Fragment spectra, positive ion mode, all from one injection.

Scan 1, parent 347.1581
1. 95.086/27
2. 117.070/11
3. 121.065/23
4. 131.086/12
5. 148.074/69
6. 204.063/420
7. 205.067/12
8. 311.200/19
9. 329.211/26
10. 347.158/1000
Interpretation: Tentative composition C16H24N2NaO5+. This scan alone may not settle the call. RT 188 s.
Fragment ions: m/z 95.086 C7H11+ | m/z 121.065 C8H9O+ | m/z 148.074 C7H11NNaO+ | m/z 204.063 C9H11NNaO3+ | m/z 347.158 precursor

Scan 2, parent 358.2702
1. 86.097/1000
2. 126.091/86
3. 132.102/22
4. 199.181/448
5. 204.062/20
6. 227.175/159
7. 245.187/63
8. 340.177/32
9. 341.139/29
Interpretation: Likely formula C18H35N3O4 ([M+H]+, ion C18H36N3O4+). RT 188 s.
Fragment ions: m/z 86.097 C5H12N+ | m/z 126.091 C7H12NO+ | m/z 199.181 C11H23N2O+ | m/z 227.175 C12H23N2O2+ | m/z 245.187 C12H25N2O3+
Chance of each structure for C18H35N3O4 [M+H]+: Leu-leu-leu, CC(C)CC(N)C(=O)NC(CC(C)C)C(=O)NC(CC(C)C)C(=O)O 0.15 | Ile-Ile-Ile, CCC(C)C(N)C(=O)NC(C(=O)NC(C(=O)O)C(C)CC)C(C)CC 0.04 | other 0.81

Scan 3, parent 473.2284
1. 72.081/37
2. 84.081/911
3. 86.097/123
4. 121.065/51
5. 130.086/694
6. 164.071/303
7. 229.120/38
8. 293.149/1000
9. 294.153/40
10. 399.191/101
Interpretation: Candidate ion formulas, none certain: C25H33N2O7+ 0.73. If C25H33N2O7+: peaks explained: 399.191 C22H27N2O5+, 293.149 C15H21N2O4+, 164.071 C9H10NO2+, 130.086 C6H12NO2+, 121.065 C8H9O+, 86.097 C5H12N+, 84.081 C5H10N+. RT 188 s.

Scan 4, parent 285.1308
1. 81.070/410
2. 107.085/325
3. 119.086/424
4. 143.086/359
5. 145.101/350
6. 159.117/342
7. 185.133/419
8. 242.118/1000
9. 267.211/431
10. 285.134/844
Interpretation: Small ions: 159.117 C12H15+, 145.101 C11H13+, 143.086 C11H11+, 119.086 C9H11+, 107.085 C8H11+, 81.070 C6H9+. RT 189 s.

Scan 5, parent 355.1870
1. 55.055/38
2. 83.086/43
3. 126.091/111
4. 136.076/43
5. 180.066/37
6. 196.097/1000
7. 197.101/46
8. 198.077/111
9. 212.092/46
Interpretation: Candidate ion formulas, none certain: C17H27N2O6+ 0.33. Small ions: 126.091 C7H12NO+. RT 189 s.

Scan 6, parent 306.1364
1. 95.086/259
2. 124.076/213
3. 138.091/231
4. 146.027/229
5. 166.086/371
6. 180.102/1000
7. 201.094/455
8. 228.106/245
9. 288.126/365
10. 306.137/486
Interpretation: Likely formula C13H23NO5S ([M+H]+, ion C13H24NO5S+). This scan alone may not settle the call. RT 189 s.
Fragment ions: m/z 95.086 C7H11+ | m/z 124.076 C7H10NO+ | m/z 138.091 C8H12NO+ | m/z 146.027 C5H8NO2S+ | m/z 166.086 C9H12NO2+ | m/z 180.102 C10H14NO2+ | m/z 201.094 C10H17O2S+ | m/z 228.106 C11H18NO2S+ (C2H6O3 lost) | m/z 288.126 C13H22NO4S+ (H2O lost) | m/z 306.137 precursor

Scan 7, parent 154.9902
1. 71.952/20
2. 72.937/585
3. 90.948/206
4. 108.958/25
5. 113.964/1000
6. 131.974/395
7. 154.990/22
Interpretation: Reads as inorganic or metal-containing ion. RT 189 s.

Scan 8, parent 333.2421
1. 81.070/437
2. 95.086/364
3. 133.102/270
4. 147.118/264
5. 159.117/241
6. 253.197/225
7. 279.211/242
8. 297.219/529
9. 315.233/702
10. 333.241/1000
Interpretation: Likely formula C21H32O3 ([M+H]+, ion C21H33O3+). RT 190 s.
Fragment ions: m/z 81.070 C6H9+ | m/z 95.086 C7H11+ | m/z 133.102 C10H13+ | m/z 147.118 C11H15+ | m/z 159.117 C12H15+ | m/z 279.211 C21H27+ (3 H2O lost) | m/z 315.233 C21H31O2+ (H2O lost) | m/z 333.241 precursor
Chance of each structure for C21H32O3 [M+H]+: Alfaxalone, CC(=O)C1CCC2C3CCC4CC(O)CCC4(C)C3C(=O)CC12C 0.30 | CC(=O)C1=CCC2C3CCC4CC(O)C(O)CC4(C)C3CCC12C 0.13 | 21-Hydroxypregnenolone, CC12CCC(O)CC1=CCC1C2CCC2(C)C(C(=O)CO)CCC12 0.12 | CC(=O)C1CCC2C3CC(O)=C4CC(O)CCC4(C)C3CCC12C 0.08 | other 0.37

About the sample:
Source: Rattus norvegicus
Mass spectrometer: Q Exactive
Preparation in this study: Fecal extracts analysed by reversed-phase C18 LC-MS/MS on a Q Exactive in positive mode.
Run details: treatment: prebiotic diet; material: feces; setting: chronic disruption of rhythms
Dataset: ONR Primary - Rat - fecal
